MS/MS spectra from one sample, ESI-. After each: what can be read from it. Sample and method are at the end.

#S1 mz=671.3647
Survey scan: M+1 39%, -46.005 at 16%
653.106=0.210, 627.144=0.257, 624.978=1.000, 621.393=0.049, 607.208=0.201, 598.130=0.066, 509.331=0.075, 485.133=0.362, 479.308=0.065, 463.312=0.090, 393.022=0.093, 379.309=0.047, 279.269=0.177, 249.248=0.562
Ion formula probably C34H55O13-. Much of the strong signal is not assigned to this ion. It comes off at 5195 s. CE 35.

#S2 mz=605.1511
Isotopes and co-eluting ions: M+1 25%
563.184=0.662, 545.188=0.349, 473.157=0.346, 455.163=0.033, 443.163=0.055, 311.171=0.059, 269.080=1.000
Ion formula probably C28H29O15-. This scan alone may not settle the call. Much of the strong signal is not assigned to this ion. It comes off at 5197 s. CE 35.

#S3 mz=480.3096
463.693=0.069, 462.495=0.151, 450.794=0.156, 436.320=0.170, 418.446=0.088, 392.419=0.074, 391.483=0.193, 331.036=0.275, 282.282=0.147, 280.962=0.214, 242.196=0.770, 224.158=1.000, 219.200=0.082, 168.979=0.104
Ion formula probably C23H47NO7P-. This scan alone may not settle the call. Much of the strong signal is not assigned to this ion. The spectrum may be mixed. It comes off at 5200 s. CE 35.

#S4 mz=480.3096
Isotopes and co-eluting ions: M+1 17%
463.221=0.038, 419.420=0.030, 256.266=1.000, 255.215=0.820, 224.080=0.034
Ion formula probably C23H47NO7P-. This scan alone may not settle the call. It comes off at 5206 s. CE 35.

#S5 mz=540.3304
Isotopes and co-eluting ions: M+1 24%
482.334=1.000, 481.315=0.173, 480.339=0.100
Ion formula probably C25H51NO9P-. It comes off at 5208 s. CE 35.

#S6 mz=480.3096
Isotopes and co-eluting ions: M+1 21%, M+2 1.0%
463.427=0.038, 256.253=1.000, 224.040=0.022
Ion formula probably C23H47NO7P-. This scan alone may not settle the call. Much of the strong signal is not assigned to this ion. It comes off at 5209 s. CE 35.

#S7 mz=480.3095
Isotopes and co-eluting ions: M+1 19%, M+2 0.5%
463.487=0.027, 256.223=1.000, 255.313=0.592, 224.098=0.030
Ion formula probably C23H47NO7P-. This scan alone may not settle the call. Much of the strong signal is not assigned to this ion. It comes off at 5211 s. CE 35.

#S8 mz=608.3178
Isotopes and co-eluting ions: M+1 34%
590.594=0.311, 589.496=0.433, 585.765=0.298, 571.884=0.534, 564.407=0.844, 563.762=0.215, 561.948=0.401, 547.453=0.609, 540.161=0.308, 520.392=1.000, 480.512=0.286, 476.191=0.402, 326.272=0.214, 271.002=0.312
Ion formula probably C26H52NNaO11P-. Another ion of the same compound would help confirm this. Much of the strong signal is not assigned to this ion. It comes off at 5214 s. CE 35.

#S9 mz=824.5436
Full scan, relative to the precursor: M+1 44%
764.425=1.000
Ion formula probably C45H79NO10P-. Much of the strong signal is not assigned to this ion. It comes off at 5225 s. CE 35.

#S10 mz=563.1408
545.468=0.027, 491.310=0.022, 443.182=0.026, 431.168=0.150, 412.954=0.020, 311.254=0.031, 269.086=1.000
Ion formula C26H27O14-; adduct and structure open. This scan alone may not settle the call. The spectrum may be mixed. It comes off at 5226 s. CE 35.

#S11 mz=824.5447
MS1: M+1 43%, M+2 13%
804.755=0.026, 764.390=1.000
Ion formula probably C45H79NO10P-. Much of the strong signal is not assigned to this ion. It comes off at 5228 s. CE 35.

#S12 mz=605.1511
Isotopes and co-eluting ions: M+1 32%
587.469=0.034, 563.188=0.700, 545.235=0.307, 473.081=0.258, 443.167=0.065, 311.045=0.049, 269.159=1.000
Ion formula probably C28H29O15-. This scan alone may not settle the call. Much of the strong signal is not assigned to this ion. It comes off at 5228 s. CE 35.

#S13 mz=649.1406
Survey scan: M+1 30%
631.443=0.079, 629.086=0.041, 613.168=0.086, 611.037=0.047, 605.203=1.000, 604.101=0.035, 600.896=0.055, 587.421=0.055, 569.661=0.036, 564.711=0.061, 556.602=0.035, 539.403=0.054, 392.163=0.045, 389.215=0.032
Ion formula probably C29H29O17-. Much of the strong signal is not assigned to this ion. It comes off at 5229 s. CE 35.

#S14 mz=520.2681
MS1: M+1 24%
504.500=0.026, 503.418=0.036, 502.488=0.069, 501.280=0.045, 433.236=1.000 (C21H38O7P-), 152.926=0.089
Tentatively the lipid LPS 18:2 (C24H44NO9P, [M-H]-). It comes off at 5233 s. CE 35.

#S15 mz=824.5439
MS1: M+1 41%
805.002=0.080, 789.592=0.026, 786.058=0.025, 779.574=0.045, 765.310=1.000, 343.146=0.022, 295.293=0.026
Ion formula probably C45H79NO10P-. Much of the strong signal is not assigned to this ion. It comes off at 5237 s. CE 35.

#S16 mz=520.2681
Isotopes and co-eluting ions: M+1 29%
504.372=0.043, 503.452=0.022, 502.407=0.081, 501.354=0.073, 476.430=0.038, 475.361=0.031, 433.237=1.000 (C21H38O7P-), 152.978=0.087
Probably LPS 18:2, C24H44NO9P, as [M-H]-. It comes off at 5239 s. CE 35.

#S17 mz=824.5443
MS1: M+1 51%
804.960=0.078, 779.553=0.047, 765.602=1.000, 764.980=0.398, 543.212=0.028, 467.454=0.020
Ion formula probably C45H79NO10P-. Much of the strong signal is not assigned to this ion. It comes off at 5240 s. CE 35.

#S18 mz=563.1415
545.201=0.025, 543.170=0.020, 519.276=0.021, 516.237=0.026, 443.086=0.026, 431.211=0.218, 413.128=0.030, 311.189=0.044, 269.044=1.000 (C15H9O5-)
Ion formula probably C26H27O14-. This scan alone may not settle the call. The spectrum may be mixed. It comes off at 5240 s. CE 35.

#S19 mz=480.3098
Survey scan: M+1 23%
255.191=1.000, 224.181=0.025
Ion formula probably C23H47NO7P-. This scan alone may not settle the call. Much of the strong signal is not assigned to this ion. It comes off at 5241 s. CE 35.

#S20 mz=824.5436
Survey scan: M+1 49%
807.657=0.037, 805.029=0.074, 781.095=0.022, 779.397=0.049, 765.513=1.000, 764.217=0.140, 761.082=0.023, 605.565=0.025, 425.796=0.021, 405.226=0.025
Ion formula probably C45H79NO10P-. This scan alone may not settle the call. It comes off at 5242 s. CE 35.

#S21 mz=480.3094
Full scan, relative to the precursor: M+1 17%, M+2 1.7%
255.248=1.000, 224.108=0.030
Ion formula probably C23H47NO7P-. Much of the strong signal is not assigned to this ion. It comes off at 5244 s. CE 35.

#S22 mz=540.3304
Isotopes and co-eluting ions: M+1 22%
524.456=0.057, 523.656=0.032, 482.325=1.000 (C23H49NO7P-), 481.380=0.247, 480.371=0.123
Ion formula probably C25H51NO9P-. It comes off at 5244 s. CE 35.

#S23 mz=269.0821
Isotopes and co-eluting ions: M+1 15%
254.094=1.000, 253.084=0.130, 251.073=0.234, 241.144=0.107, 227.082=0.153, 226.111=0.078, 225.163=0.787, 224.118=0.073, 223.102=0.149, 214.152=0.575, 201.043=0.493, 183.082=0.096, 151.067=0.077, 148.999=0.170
Ion formula probably C16H13O4-. This scan alone may not settle the call. Much of the strong signal is not assigned to this ion. It comes off at 5245 s. CE 35.

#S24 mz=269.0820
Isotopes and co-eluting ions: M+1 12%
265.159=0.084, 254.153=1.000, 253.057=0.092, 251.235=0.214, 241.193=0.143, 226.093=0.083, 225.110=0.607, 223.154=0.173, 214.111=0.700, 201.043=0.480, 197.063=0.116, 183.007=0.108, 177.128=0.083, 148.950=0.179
Ion formula probably C16H13O4-. This scan alone may not settle the call. Much of the strong signal is not assigned to this ion. It comes off at 5247 s. CE 35.

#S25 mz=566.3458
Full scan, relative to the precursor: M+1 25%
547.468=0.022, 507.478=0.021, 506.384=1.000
Ion formula probably C27H53NO9P-. This scan alone may not settle the call. Much of the strong signal is not assigned to this ion. It comes off at 5253 s. CE 35.

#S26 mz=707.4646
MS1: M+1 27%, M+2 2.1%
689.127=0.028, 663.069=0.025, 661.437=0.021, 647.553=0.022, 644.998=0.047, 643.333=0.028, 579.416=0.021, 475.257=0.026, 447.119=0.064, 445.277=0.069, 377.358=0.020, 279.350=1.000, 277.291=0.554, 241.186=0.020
Ion formula probably C40H68O8P-. This scan alone may not settle the call. Much of the strong signal is not assigned to this ion. It comes off at 5255 s. CE 35.

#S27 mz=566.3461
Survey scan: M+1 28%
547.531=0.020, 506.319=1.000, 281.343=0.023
Ion formula probably C27H53NO9P-. This scan alone may not settle the call. Much of the strong signal is not assigned to this ion. It comes off at 5256 s. CE 35.

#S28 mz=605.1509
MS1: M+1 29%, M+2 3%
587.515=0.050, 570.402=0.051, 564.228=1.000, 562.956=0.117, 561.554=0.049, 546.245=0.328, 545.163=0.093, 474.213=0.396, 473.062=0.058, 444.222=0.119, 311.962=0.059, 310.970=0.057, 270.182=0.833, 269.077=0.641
Ion formula probably C28H29O15-. This scan alone may not settle the call. Much of the strong signal is not assigned to this ion. It comes off at 5256 s. CE 35.

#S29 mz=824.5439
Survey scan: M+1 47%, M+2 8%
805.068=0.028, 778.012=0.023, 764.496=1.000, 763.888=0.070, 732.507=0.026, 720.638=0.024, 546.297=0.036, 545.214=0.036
Ion formula probably C45H79NO10P-. It comes off at 5258 s. CE 35.

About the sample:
Listed for the study as a whole: Petroselinum crispum, blank sample
Acquired on: LTQ-FT (Thermo Fisher Scientific)
Sample metadata: organism: Petroselinum crispum; tissue: shoot; treatment: greenhouse grown; cultivar: Paramount
Project: LC-MS analysis of parsley
Repository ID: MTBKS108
